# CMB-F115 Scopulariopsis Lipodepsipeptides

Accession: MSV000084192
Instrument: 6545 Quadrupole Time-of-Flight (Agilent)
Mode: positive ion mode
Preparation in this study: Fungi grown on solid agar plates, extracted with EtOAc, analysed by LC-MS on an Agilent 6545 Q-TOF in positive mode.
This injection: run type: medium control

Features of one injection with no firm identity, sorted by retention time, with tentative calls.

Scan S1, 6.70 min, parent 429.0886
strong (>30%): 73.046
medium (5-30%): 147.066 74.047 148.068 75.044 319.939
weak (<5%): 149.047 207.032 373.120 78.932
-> Reads as siloxane background ion. Estimated probability 0.95.

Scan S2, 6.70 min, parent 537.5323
strong (>30%): 537.534 [C34H69N2O2+ (precursor)]
medium (5-30%): 281.294 [C18H37N2+]
weak (<5%): 299.303 [C18H39N2O+] 495.252 299.315 282.753 282.285 387.343
-> Tentative composition C34H69N2O2+. Estimated probability 0.74.
Ranked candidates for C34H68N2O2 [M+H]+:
  N-[2-(hexadecanoylamino)ethyl]hexadecanamide, CCCCCCCCCCCCCCCC(=O)NCCNC(=O)CCCCCCCCCCCCCCC 30%
  2-hexyl-N-[2-(2-hexyldecanoylamino)ethyl]decanamide, CCCCCCCCC(CCCCCC)C(=O)NCCNC(=O)C(CCCCCC)CCCCCCCC 13%
  other 57%

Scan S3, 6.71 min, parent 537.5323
strong (>30%): 282.282 299.306 [C18H39N2O+] 281.297 [C18H37N2+] 537.538 [C34H69N2O2+ (precursor)]
medium (5-30%): 300.309 401.010 283.306 283.271 254.258 438.959
-> Ion C34H69N2O2+, likely [M+H]+ of C34H68N2O2; structure open. A better scan would help confirm this. Estimated probability 0.93.
Ranked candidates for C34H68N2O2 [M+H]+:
  N-[2-(hexadecanoylamino)ethyl]hexadecanamide, CCCCCCCCCCCCCCCC(=O)NCCNC(=O)CCCCCCCCCCCCCCC 45%
  other 55%

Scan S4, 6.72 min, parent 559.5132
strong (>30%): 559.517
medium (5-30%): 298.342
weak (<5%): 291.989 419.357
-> The ion is C34H68N2NaO2+. Another ion of the same compound would help confirm this.

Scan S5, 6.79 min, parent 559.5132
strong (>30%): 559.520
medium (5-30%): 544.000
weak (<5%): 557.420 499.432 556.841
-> The ion is C34H68N2NaO2+. Another ion of the same compound would help confirm this.

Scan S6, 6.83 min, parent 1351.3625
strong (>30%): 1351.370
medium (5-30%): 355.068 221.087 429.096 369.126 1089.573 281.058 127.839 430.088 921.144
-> Reads as siloxane background ion. A better scan would help confirm this. Estimated probability 0.93.

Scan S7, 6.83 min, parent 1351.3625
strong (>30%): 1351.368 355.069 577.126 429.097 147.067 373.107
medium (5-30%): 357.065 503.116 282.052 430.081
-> Reads as siloxane background ion. A better scan would help confirm this. Estimated probability 0.93.

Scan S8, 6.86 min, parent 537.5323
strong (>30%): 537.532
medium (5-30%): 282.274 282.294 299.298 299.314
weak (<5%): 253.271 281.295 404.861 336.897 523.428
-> Tentative composition C34H69N2O2+. A better scan would help confirm this.

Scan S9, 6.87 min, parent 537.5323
strong (>30%): 282.277 [C18H36NO+] 299.306 [C18H39N2O+] 537.531 [C34H69N2O2+ (precursor)] 281.292
medium (5-30%): 300.314 311.288 89.061 283.282 284.286 210.760
-> Ion C34H69N2O2+, likely [M+H]+ of C34H68N2O2; structure open. A better scan would help confirm this. Estimated probability 0.93.
Ranked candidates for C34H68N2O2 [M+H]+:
  N-[2-(hexadecanoylamino)ethyl]hexadecanamide, CCCCCCCCCCCCCCCC(=O)NCCNC(=O)CCCCCCCCCCCCCCC 45%
  other 55%

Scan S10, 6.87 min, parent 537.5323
strong (>30%): 282.280 [C18H36NO+]
medium (5-30%): 283.281 284.292 [C18H38NO+] 311.291 281.290 256.263 [C16H34NO+] 57.070 [C4H9+] 93.069 [C7H9+] 310.302 256.242
-> Ion C34H69N2O2+, likely [M+H]+ of C34H68N2O2; structure open. A better scan would help confirm this. Estimated probability 0.92.
Ranked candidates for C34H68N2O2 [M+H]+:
  N-[2-(hexadecanoylamino)ethyl]hexadecanamide, CCCCCCCCCCCCCCCC(=O)NCCNC(=O)CCCCCCCCCCCCCCC 45%
  other 55%

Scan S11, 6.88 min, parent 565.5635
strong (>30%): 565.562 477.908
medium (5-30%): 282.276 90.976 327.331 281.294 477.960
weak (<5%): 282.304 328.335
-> The ion is C36H73N2O2+. A better scan would help confirm this.

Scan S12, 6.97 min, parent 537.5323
strong (>30%): 537.532 [C34H69N2O2+ (precursor)]
medium (5-30%): 281.294 [C18H37N2+] 64.977
weak (<5%): 535.033 428.776 280.055 282.281 [C18H36NO+] 404.973 403.020 409.884
-> Tentative composition C34H69N2O2+. Estimated probability 0.62.
Ranked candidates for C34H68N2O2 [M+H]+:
  N-[2-(hexadecanoylamino)ethyl]hexadecanamide, CCCCCCCCCCCCCCCC(=O)NCCNC(=O)CCCCCCCCCCCCCCC 27%
  2-hexyl-N-[2-(2-hexyldecanoylamino)ethyl]decanamide, CCCCCCCCC(CCCCCC)C(=O)NCCNC(=O)C(CCCCCC)CCCCCCCC 9%
  2-pentyl-N-[2-(2-pentylundecanoylamino)ethyl]undecanamide, CCCCCCCCCC(CCCCC)C(=O)NCCNC(=O)C(CCCCC)CCCCCCCCC 3%
  other 61%

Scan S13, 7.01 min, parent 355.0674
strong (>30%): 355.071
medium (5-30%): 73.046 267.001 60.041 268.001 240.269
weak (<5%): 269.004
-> Reads as siloxane background ion. Estimated probability 0.95.

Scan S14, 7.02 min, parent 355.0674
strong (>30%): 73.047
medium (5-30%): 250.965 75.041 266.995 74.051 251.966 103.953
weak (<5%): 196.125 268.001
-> Reads as siloxane background ion. Estimated probability 0.95.

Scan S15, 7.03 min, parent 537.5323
strong (>30%): 537.533 [C34H69N2O2+ (precursor)] 281.297 [C18H37N2+]
medium (5-30%): 282.271 299.302 [C18H39N2O+] 283.281
weak (<5%): 521.302 100.118
-> Ion C34H69N2O2+, likely [M+H]+ of C34H68N2O2; structure open. A better scan would help confirm this. Estimated probability 0.93.
Ranked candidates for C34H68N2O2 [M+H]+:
  N-[2-(hexadecanoylamino)ethyl]hexadecanamide, CCCCCCCCCCCCCCCC(=O)NCCNC(=O)CCCCCCCCCCCCCCC 45%
  other 55%

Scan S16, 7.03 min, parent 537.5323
strong (>30%): 281.293 [C18H37N2+] 299.303 [C18H39N2O+] 537.531 [C34H69N2O2+ (precursor)] 282.280 [C18H36NO+] 283.278
medium (5-30%): 284.289 310.302 254.240 300.309 520.523
-> Ion C34H69N2O2+, likely [M+H]+ of C34H68N2O2; structure open. A better scan would help confirm this. Estimated probability 0.93.
Ranked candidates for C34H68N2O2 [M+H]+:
  N-[2-(hexadecanoylamino)ethyl]hexadecanamide, CCCCCCCCCCCCCCCC(=O)NCCNC(=O)CCCCCCCCCCCCCCC 45%
  other 55%

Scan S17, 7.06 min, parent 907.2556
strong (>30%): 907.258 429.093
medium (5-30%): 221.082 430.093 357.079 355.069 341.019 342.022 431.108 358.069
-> Reads as siloxane background ion. A better scan would help confirm this. Estimated probability 0.93.

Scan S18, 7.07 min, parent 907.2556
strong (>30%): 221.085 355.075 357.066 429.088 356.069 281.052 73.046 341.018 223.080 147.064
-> Reads as siloxane background ion. Estimated probability 0.95.

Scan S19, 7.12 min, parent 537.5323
strong (>30%): 537.534 [C34H69N2O2+ (precursor)] 281.296 [C18H37N2+]
medium (5-30%): 282.276 [C18H36NO+] 299.306 [C18H39N2O+] 282.295 300.308 509.492
weak (<5%): 455.302 204.982 535.698
-> Ion C34H69N2O2+, likely [M+H]+ of C34H68N2O2; structure open. A better scan would help confirm this. Estimated probability 0.93.
Ranked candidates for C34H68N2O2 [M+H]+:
  N-[2-(hexadecanoylamino)ethyl]hexadecanamide, CCCCCCCCCCCCCCCC(=O)NCCNC(=O)CCCCCCCCCCCCCCC 45%
  other 55%

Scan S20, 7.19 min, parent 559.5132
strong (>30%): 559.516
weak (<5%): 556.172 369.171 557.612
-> The ion is C34H68N2NaO2+. Another ion of the same compound would help confirm this.

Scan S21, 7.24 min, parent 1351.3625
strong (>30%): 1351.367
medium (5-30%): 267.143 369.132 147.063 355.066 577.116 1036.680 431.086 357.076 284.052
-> Reads as siloxane background ion. A better scan would help confirm this. Estimated probability 0.93.

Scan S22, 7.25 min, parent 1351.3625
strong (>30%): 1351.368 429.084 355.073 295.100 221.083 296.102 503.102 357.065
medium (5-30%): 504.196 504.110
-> Reads as siloxane background ion. Estimated probability 0.95.

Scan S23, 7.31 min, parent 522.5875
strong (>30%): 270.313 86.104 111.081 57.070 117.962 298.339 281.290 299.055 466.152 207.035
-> By mass alone: 57.070 C4H9+. No confident formula. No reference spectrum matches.

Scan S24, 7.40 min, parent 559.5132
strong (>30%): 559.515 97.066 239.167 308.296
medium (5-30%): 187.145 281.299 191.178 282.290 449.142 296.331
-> By mass alone: 97.066 C6H9O+. Ranked ion formulas (unconfirmed): C36H67N2O2+ (65% of fragment height). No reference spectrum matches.

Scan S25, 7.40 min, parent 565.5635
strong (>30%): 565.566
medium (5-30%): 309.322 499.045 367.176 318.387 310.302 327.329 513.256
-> The ion is C36H73N2O2+. A better scan would help confirm this.

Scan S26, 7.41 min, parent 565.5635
strong (>30%): 328.330 281.293 [C18H37N2+] 310.320 85.099 283.292 327.337 [C20H43N2O+] 309.327 [C20H41N2+] 282.299 300.307 282.280 [C18H36NO+]
-> [M+H]+ of C36H72N2O2; a weak lead is N-[2-(hexadecanoylamino)ethyl]octadecanamide, CCCCCCCCCCCCCCCCCC(=O)NCCNC(=O)CCCCCCCCCCCCCCC or something close to it. A better scan would help confirm this. Estimated probability 0.65.
Ranked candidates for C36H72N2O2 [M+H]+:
  N-[2-(hexadecanoylamino)ethyl]octadecanamide, CCCCCCCCCCCCCCCCCC(=O)NCCNC(=O)CCCCCCCCCCCCCCC 65%
  other 35%

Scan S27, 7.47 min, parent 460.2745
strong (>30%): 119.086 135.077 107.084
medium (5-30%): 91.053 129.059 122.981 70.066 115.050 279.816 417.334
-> By mass alone: 70.066 C4H8N+. No confident formula. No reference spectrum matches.

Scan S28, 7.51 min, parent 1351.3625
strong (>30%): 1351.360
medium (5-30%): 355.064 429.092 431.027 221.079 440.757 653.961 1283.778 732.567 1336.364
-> Reads as siloxane background ion. A better scan would help confirm this. Estimated probability 0.93.

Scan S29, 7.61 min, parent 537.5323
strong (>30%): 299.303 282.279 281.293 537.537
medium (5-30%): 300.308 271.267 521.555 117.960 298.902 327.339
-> Ranked ion formulas (unconfirmed): C34H69N2O2+ (43% of fragment height). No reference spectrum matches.

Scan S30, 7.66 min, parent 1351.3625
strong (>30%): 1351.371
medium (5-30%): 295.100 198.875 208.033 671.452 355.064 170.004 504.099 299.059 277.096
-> Reads as siloxane background ion. A better scan would help confirm this. Estimated probability 0.93.
